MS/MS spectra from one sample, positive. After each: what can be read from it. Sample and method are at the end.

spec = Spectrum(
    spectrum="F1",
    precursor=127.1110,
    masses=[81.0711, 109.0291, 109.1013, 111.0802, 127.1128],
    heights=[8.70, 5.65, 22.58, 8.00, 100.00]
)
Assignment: Composition C8H15O+; not identified further. This scan alone may not settle the call. Retention time: 1.9 min.
Assigned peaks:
- 81.0711: C6H9+ (C2H6O lost)
- 109.1013: C8H13+ (H2O lost)
- 111.0802: C7H11O+ (CH4 lost)
- 127.1128: C8H15O+ precursor

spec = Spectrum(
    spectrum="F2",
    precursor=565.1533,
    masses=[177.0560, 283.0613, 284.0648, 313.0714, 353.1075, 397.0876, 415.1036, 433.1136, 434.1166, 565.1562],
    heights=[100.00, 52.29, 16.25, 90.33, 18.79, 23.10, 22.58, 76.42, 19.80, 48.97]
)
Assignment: Composition C26H29O14+; not identified further. Retention time: 2.0 min.
Assigned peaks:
- 283.0613: C16H11O5+
- 313.0714: C17H13O6+
- 353.1075: C13H21O11+
- 397.0876: C21H17O8+
- 433.1136: C21H21O10+
- 565.1562: C26H29O14+ precursor

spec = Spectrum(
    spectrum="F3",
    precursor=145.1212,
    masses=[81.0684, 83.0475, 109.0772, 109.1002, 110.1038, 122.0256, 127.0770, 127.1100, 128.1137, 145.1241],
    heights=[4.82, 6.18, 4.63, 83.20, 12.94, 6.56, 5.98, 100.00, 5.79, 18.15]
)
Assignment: C8H17O2+; most likely C8H16O2 as [M+H]+. No structure assigned. Retention time: 2.0 min.
Assigned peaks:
- 81.0684: C6H9+ (C2H8O2 lost)
- 83.0475: C5H7O+ (C3H10O lost)
- 109.1002: C8H13+ (2 H2O lost)
- 127.1100: C8H15O+ (H2O lost)
Ranked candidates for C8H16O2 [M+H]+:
- Tetrahydro-2,5-dimethyl-2H-pyranmethanol, CC1CCC(C)(CO)OC1 (13%)
- none of these (87%)

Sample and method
Species: Citrus sinensis
Instrument: maXis 4G
Study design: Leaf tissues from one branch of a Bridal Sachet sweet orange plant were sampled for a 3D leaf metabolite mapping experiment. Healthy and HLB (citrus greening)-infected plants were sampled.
This injection: extract: ethanol (100%); material: leaf
Project: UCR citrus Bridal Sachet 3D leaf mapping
